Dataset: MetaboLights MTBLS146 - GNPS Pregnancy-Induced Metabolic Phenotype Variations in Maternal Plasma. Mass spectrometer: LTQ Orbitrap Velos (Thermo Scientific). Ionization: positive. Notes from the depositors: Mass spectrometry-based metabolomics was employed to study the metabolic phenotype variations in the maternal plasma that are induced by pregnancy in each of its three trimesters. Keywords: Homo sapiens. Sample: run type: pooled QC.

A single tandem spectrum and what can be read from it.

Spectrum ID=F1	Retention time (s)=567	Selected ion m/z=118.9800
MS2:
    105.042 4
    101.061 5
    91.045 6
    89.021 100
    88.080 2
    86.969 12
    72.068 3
Likely inorganic or metal-containing ion. This scan alone may not settle the call. Confidence 0.78.
